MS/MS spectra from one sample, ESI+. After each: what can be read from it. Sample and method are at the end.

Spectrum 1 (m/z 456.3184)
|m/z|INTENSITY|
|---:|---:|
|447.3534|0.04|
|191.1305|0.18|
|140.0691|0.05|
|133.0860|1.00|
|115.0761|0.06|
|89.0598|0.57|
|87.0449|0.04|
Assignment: Best ion formula, uncertain: C21H46NO9+. Eluted at 188 s.

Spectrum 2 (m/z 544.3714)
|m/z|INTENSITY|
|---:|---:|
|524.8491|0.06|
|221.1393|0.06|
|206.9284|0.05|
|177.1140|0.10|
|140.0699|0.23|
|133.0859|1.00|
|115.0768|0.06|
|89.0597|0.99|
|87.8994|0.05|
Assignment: Best ion formula, uncertain: C25H54NO11+. Eluted at 197 s.

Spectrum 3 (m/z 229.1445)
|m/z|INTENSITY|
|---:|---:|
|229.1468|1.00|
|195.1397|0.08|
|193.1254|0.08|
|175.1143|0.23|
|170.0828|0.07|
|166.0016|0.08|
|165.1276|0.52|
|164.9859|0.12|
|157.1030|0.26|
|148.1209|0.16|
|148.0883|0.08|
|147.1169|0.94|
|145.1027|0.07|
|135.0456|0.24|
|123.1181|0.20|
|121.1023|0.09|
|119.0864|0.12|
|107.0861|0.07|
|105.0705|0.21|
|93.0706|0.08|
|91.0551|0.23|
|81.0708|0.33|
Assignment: Losses from the precursor: CH2O2 + H2O to 165.1276. Small ions: 121.1023 C9H13+, 107.0861 C8H11+, 93.0706 C7H9+, 81.0708 C6H9+. Candidate ion formulas, none certain: C12H21O4+ (score 0.88, explains 55%). Top candidate: [M+H]+ of C12H20O4. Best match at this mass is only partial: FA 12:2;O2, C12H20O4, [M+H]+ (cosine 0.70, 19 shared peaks). Eluted at 209 s.

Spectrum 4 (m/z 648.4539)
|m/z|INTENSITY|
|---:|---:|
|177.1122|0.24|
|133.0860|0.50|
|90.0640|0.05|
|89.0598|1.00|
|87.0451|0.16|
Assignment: C30H66NO13+; most likely C30H62O13 as [M+NH4]+. No structure assigned. Eluted at 211 s.
Ranked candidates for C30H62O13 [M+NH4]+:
- CC(CO)OCC(C)OCC(C)OCC(C)OCC(C)OCC(C)OCCOCCOCCOCCOCCOCCO (in silico): 10%
- CCCCCCOCCOCCOCCOCCOCCOCCOCCOCCOCCOCCOCCOCCO: 3%
- other: 87%

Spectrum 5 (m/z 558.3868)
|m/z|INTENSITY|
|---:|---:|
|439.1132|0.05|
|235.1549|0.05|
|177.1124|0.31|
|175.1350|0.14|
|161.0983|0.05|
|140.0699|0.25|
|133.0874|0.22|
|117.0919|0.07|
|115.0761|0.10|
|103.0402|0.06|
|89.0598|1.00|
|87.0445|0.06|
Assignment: Best ion formula, uncertain: C26H56NO11+. The call may need more than this one scan. Eluted at 212 s.

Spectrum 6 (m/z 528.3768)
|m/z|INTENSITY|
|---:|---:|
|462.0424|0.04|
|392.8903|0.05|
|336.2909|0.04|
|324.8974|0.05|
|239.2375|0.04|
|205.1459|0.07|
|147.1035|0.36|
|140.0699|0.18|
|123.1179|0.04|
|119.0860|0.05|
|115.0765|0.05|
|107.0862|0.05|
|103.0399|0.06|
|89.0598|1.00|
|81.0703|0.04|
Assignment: Small ions: 119.0860 C9H11+, 115.0765 C6H11O2+, 103.0399 C4H7O3+, 89.0598 C4H9O2+. Candidate ion formulas, none certain: C25H54NO10+ (score 0.14, explains 71%). Eluted at 224 s.

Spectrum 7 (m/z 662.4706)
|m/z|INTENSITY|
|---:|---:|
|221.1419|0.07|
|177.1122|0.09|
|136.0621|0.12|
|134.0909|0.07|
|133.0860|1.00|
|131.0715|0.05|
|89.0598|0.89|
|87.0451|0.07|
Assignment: C31H68NO13+; most likely C31H64O13 as [M+NH4]+. No structure assigned. Eluted at 225 s.
Ranked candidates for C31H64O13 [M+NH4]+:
- CCCCCCCOCCOCCOCCOCCOCCOCCOCCOCCOCCOCCOCCOCCO: 19%
- CC(CO)OCC(C)OCC(C)OCC(C)OCC(C)OCC(C)OCC(C)OCCOCCOCCOCCOCCO (in silico): 7%
- other: 74%

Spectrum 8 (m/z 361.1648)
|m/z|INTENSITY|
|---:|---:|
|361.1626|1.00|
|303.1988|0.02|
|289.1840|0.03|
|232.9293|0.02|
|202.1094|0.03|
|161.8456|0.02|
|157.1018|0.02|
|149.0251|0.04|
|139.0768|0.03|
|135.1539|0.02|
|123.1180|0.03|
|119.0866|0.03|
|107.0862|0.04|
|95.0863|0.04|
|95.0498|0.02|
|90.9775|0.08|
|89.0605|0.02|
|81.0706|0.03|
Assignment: C20H25O6+; most likely C20H24O6 as [M+H]+. No structure assigned. Eluted at 226 s.

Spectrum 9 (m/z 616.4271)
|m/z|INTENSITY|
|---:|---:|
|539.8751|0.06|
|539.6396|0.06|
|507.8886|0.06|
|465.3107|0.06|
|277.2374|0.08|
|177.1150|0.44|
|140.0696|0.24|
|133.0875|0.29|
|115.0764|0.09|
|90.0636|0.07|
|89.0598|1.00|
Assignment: Small ions: 115.0764 C6H11O2+, 89.0598 C4H9O2+. Eluted at 229 s.

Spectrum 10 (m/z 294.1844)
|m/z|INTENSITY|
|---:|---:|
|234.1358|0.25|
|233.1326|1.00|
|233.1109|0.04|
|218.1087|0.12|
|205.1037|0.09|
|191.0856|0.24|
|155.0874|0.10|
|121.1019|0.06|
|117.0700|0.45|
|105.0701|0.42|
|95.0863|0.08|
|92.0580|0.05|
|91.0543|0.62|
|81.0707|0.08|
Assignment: Peaks explained: 233.1326 C18H17+, 117.0700 C9H9+, 105.0701 C8H9+, 91.0543 C7H7+. Best ion formula, uncertain: C20H24NO+. Eluted at 233 s.

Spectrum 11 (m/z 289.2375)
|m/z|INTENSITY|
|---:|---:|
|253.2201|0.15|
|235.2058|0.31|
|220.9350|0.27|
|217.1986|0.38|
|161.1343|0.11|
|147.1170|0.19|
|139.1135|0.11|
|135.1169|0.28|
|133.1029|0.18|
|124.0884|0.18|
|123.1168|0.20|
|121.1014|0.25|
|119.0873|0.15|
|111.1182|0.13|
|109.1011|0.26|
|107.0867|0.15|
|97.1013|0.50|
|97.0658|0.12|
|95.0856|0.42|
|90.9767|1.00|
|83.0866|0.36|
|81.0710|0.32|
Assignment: Losses from the precursor: 3 H2O to 235.2058. Assigned ions: 97.1013 C7H13+, 95.0856 C7H11+. C16H33O4+; most likely C16H32O4 as [M+H]+. No structure assigned. Eluted at 234 s.

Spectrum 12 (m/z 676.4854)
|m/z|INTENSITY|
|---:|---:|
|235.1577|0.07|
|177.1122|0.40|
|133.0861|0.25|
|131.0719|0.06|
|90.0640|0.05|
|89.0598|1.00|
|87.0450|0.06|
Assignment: [M+NH4]+ of C32H66O13; best candidate, uncertain: CCCCCCCCOCCOCCOCCOCCOCCOCCOCCOCCOCCOCCOCCOCCO. Eluted at 239 s.
Ranked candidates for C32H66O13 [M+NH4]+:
- CCCCCCCCOCCOCCOCCOCCOCCOCCOCCOCCOCCOCCOCCOCCO: 68%
- other: 32%

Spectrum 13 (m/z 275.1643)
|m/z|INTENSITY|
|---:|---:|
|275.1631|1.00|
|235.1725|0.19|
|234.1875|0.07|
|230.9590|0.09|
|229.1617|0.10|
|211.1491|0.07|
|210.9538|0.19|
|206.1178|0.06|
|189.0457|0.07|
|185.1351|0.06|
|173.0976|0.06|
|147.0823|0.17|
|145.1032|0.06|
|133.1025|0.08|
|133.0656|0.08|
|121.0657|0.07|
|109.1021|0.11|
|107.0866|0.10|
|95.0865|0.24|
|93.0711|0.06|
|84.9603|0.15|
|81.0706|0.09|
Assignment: Losses from the precursor: CH2O2 + H2O to 211.1491. Assigned ions: 109.1021 C8H13+, 95.0865 C7H11+. C17H23O3+; most likely C17H22O3 as [M+H]+. No structure assigned. Eluted at 241 s.

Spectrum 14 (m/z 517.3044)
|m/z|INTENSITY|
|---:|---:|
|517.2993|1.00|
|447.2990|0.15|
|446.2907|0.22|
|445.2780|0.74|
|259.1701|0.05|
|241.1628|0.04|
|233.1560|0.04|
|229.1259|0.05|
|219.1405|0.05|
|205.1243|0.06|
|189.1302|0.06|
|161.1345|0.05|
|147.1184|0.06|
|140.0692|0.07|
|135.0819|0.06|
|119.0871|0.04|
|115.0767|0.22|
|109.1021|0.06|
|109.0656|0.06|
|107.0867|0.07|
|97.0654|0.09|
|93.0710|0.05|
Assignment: Small ions: 109.1021 C8H13+, 109.0656 C7H9O+, 107.0867 C8H11+, 97.0654 C6H9O+, 93.0710 C7H9+. Eluted at 242 s.

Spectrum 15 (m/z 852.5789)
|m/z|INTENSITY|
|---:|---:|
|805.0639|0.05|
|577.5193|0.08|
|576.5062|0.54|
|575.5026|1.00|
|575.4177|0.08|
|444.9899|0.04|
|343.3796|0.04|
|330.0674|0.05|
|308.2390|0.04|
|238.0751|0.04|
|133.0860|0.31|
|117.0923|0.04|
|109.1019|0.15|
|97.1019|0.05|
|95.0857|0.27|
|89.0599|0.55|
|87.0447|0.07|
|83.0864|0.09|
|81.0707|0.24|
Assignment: Small ions: 109.1019 C8H13+, 95.0857 C7H11+, 89.0599 C4H9O2+, 87.0447 C4H7O2+, 83.0864 C6H11+, 81.0707 C6H9+. Eluted at 244 s.

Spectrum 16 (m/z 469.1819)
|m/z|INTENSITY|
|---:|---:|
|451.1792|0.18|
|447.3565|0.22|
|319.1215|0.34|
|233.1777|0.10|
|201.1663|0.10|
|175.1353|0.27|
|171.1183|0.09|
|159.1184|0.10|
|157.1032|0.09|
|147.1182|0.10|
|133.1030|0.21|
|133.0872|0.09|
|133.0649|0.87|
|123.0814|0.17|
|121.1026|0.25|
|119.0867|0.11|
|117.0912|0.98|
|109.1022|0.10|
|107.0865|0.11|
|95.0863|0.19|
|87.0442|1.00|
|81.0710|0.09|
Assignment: Best ion formula, uncertain: C24H30NaO8+. Another ion of the same compound would help confirm this. Eluted at 250 s.

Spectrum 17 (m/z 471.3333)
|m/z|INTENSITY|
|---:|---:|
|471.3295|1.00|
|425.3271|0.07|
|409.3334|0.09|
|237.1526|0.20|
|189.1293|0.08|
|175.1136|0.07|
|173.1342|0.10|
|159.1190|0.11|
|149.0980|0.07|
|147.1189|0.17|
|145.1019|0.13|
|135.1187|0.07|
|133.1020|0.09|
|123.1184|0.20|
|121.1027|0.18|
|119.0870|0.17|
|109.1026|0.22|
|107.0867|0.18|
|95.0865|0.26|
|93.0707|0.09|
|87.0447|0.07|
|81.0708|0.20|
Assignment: Losses from the precursor: CH2O2 to 425.3271. Small ions: 145.1019 C11H13+, 133.1020 C10H13+, 107.0867 C8H11+, 95.0865 C7H11+, 93.0707 C7H9+, 87.0447 C4H7O2+, 81.0708 C6H9+. Eluted at 254 s.

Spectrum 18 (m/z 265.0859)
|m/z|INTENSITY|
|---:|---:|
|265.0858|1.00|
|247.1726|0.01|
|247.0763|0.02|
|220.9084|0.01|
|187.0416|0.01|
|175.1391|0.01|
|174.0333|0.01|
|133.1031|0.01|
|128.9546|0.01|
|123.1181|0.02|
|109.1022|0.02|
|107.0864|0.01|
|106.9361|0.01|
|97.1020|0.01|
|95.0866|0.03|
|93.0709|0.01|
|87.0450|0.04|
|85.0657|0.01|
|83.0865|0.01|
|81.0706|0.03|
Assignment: Losses from the precursor: H2O to 247.0763. Small ions: 109.1022 C8H13+, 107.0864 C8H11+, 97.1020 C7H13+, 95.0866 C7H11+, 93.0709 C7H9+, 87.0450 C4H7O2+, 83.0865 C6H11+, 81.0706 C6H9+. Candidate ion formulas, none certain: C17H13O3+ (score 0.77, explains 58%); C9H17N2O5S+ (score 0.23, explains 63%). Eluted at 262 s.

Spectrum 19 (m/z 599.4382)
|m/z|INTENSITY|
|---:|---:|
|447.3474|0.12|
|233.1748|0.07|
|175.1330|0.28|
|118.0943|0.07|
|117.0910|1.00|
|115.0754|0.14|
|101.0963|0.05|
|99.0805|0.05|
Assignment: [M+H]+ of C30H62O11; best candidate, uncertain: PPG (10), CC(O)COC(C)COC(C)COC(C)COC(C)COC(C)COC(C)COC(C)COC(C)COC(C)CO. Eluted at 267 s.
Ranked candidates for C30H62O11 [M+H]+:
- PPG (10), CC(O)COC(C)COC(C)COC(C)COC(C)COC(C)COC(C)COC(C)COC(C)COC(C)CO: 51%
- CC(O)COC(C)COC(C)COC(C)COC(C)COCC(C)OCC(C)OCC(C)OCC(C)OCC(C)O: 9%
- other: 40%

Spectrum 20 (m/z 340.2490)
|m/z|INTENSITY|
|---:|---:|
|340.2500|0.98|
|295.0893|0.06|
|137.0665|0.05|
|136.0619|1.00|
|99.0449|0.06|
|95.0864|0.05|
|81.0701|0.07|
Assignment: Best ion formula, uncertain: C19H34NO4+. Another ion of the same compound would help confirm this. Eluted at 268 s.

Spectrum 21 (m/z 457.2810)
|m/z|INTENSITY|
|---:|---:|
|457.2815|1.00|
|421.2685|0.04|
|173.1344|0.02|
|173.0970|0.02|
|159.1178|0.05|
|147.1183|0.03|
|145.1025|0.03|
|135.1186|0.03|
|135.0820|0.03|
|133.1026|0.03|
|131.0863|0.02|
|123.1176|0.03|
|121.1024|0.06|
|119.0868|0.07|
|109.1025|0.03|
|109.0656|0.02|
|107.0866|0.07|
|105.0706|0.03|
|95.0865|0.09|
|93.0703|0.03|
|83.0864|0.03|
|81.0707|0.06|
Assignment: Small ions: 159.1178 C12H15+, 123.1176 C9H15+, 107.0866 C8H11+, 105.0706 C8H9+, 95.0865 C7H11+, 93.0703 C7H9+, 83.0864 C6H11+, 81.0707 C6H9+. Eluted at 271 s.

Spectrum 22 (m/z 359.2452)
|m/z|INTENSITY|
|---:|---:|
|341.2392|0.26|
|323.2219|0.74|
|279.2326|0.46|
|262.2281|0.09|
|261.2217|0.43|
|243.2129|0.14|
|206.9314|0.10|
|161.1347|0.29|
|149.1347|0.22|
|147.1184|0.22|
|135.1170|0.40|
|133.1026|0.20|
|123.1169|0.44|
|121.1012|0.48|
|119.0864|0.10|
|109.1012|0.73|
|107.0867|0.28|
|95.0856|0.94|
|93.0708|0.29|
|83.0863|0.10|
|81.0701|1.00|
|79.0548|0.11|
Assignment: Losses from the precursor: 2 H2O to 323.2219. Fragment formulas: 323.2219 C19H31O4+, 279.2326 C18H31O2+, 121.1012 C9H13+, 109.1012 C8H13+, 95.0856 C7H11+, 81.0701 C6H9+. C19H35O6+; most likely C19H34O6 as [M+H]+. No structure assigned. Eluted at 273 s.

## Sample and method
Organism: Zea mays
Acquired on: Q-Exactive
Study design: Corn tissue was incubated with Bacillus subtilis and compared with untreated control corn. Plant tissues were dissected and extracted with methanol for untargeted LC-MS/MS profiling, with samples arranged in multi-well plates.
Preparation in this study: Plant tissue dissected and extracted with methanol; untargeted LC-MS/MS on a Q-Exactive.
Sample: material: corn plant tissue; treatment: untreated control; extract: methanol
Data set: Corn-Bacillus Interaction V
